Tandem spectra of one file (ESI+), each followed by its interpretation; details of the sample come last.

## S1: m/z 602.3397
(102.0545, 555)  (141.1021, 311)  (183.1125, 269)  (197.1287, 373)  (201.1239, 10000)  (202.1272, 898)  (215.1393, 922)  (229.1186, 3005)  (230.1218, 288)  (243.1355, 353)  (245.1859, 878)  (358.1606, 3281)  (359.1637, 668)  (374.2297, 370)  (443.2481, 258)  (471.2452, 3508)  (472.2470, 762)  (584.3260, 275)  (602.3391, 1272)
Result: Tentatively CCC(C)C(N)C(=O)NC(CC(=O)O)C(=O)NC(CCC(=O)O)C(=O)NC(C(=O)NC(CC(C)C)C(=O)O)C(C)CC or a related isomer (C27H47N5O10, [M+H]+). Confidence 0.50. Retention 4.1 min.
Annotated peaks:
  m/z 102.0545 C4H8NO2+
  m/z 201.1239 C9H17N2O3+
  m/z 215.1393 C10H19N2O3+
  m/z 229.1186 C10H17N2O4+
  m/z 245.1859 C12H25N2O3+
  m/z 358.1606 C15H24N3O7+
  m/z 471.2452 C21H35N4O8+ (loss of C6H13NO2)
  m/z 602.3391 precursor

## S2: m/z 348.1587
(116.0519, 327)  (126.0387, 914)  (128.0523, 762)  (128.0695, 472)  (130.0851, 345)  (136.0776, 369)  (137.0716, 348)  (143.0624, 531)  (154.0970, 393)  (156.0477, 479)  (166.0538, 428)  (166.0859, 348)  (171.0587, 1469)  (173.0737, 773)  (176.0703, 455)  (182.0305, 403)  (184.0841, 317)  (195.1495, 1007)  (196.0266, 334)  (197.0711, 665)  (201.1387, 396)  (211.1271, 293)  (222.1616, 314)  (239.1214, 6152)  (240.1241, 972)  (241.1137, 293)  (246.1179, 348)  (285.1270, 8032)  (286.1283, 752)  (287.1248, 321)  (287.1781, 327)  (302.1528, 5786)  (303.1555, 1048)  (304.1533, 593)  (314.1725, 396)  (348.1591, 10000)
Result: Mass differences fit CH2O2 to 302.1528. Ranked ion formulas (unconfirmed): C14H26N3O5S+ 0.31. Retention 3.9 min.

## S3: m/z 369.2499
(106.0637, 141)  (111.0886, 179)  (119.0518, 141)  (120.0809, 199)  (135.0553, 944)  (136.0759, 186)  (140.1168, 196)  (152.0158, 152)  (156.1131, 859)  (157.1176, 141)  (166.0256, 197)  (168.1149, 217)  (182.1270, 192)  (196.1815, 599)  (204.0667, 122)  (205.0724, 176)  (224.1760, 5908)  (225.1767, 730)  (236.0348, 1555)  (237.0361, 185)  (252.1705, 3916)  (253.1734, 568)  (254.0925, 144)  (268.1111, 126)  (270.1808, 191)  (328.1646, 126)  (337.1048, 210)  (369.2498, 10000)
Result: Ranked ion formulas (unconfirmed): C18H33N4O4+ 0.10. Retention 4.0 min.

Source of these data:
Organism: Homo sapiens
Mass spectrometer: maXis
Study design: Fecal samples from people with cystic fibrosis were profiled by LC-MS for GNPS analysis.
Sample metadata: clinical group: cystic fibrosis; material: feces
Dataset: CF Fecal study
Tags: cystic fibrosis, fecal
MassIVE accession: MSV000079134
